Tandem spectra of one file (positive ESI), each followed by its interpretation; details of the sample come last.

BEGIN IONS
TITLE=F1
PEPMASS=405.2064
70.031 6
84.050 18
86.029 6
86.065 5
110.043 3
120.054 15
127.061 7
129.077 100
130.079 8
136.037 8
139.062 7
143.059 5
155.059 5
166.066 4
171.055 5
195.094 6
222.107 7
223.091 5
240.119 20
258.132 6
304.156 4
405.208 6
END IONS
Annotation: Likely magnesium adduct ion: MgC14H34N2O8Na+. (p = 0.58). RT 2.3 min.

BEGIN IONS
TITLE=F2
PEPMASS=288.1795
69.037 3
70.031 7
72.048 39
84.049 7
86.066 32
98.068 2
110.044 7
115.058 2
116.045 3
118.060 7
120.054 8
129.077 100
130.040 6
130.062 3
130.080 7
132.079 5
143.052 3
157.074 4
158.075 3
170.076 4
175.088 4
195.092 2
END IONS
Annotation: Likely magnesium adduct ion: MgC13H28O5+. (p = 0.64). RT 2.4 min.

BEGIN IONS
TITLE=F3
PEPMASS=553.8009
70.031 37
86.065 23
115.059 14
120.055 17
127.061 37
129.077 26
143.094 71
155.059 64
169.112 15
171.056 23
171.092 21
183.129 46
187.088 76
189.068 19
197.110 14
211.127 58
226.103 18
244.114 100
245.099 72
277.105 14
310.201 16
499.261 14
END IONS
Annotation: By mass alone: 171.092 C11H11N2+. No formula scored well. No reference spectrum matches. RT 2.7 min.

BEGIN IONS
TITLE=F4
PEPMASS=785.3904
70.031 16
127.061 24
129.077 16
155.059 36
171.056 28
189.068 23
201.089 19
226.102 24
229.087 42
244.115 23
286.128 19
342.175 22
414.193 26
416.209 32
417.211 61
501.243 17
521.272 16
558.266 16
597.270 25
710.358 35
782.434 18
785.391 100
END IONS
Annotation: Precursor loses C2H5NO2 to 710.358. No formula scored well. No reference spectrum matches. RT 2.7 min.

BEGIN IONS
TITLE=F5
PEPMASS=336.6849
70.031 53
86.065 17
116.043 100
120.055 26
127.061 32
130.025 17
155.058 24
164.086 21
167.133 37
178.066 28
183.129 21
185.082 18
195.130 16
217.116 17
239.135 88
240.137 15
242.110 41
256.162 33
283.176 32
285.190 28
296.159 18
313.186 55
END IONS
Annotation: No formula scored well. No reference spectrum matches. RT 2.8 min.

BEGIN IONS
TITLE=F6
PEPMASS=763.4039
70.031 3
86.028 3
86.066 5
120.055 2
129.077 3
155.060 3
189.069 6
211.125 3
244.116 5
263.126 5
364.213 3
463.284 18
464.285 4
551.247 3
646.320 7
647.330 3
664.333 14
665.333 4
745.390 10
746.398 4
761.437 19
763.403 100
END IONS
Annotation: Precursor loses H2O to 745.390. By mass alone: 120.055 C6H6N3+. No formula scored well. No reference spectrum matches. RT 4.0 min.

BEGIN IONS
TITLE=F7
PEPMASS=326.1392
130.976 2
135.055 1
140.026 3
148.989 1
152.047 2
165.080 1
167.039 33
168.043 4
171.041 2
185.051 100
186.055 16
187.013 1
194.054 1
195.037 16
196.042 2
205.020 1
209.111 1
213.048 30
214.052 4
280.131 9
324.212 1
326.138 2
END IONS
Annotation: Tentative composition C19H20NO4+. Some main peaks are unassigned, so the spectrum may be mixed. RT 4.0 min.

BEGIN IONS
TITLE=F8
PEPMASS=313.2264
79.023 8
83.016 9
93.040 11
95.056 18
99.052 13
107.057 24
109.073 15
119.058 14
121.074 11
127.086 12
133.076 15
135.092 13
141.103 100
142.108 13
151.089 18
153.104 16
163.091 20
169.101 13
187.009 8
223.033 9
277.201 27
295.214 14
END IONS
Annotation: By mass alone: 169.101 C13H13+, 135.092 C8H11N2+, 133.076 C8H9N2+. No formula scored well. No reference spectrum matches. RT 4.1 min.

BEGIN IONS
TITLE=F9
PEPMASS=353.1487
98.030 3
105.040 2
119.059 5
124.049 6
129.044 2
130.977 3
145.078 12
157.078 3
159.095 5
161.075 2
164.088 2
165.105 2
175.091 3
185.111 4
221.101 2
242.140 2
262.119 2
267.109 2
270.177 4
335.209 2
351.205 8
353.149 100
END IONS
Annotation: Tentative composition C18H22N2NaO4+. This scan alone may not settle the call. RT 4.2 min.

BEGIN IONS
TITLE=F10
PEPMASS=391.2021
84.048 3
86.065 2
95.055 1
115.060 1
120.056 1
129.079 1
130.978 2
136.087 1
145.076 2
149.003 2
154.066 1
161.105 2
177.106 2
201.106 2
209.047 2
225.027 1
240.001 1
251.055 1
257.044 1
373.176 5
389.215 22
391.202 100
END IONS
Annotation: By mass alone: 145.076 C9H9N2+, 136.087 C7H10N3+, 120.056 C6H6N3+. No formula scored well. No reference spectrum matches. RT 4.3 min.

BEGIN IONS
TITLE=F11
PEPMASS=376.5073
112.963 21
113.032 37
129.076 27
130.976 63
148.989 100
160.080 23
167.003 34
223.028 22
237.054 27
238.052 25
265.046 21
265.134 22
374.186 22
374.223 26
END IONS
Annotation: Reads as inorganic or metal-containing ion. This scan alone may not settle the call. (p = 0.78). RT 4.5 min.

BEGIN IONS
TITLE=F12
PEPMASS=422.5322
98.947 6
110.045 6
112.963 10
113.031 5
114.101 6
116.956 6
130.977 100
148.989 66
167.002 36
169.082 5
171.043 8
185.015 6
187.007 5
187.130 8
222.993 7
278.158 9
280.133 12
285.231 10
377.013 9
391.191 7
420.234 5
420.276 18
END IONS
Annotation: Reads as inorganic or metal-containing ion. (p = 0.80). RT 4.5 min.

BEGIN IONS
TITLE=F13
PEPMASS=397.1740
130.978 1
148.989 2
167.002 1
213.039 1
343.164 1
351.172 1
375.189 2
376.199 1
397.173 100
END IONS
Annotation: Tentative composition C20H26N2NaO5+. This scan alone may not settle the call. RT 4.6 min.

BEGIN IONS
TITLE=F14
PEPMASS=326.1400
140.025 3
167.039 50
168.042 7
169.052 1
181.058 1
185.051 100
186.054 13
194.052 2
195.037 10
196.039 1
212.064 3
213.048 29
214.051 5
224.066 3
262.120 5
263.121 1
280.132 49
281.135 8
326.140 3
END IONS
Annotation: Tentative composition C19H20NO4+. Some main peaks are unassigned, so the spectrum may be mixed. RT 4.6 min.

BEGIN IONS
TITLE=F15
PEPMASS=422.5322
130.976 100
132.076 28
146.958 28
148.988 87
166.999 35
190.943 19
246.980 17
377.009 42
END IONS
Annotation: Reads as inorganic or metal-containing ion. This scan alone may not settle the call. (p = 0.78). RT 5.4 min.

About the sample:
Study organism: Skin microbe isolates
Mass spectrometer: impact HD
Study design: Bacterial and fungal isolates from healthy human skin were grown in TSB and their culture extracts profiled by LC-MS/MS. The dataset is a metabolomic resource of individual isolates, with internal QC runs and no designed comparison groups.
Run details: setting: human skin isolate; material: culture extract of skin isolate; medium: TSB; extract: SPE HLB, 100% MeOH elution
Data set: Human Skin Microbiome Isolates
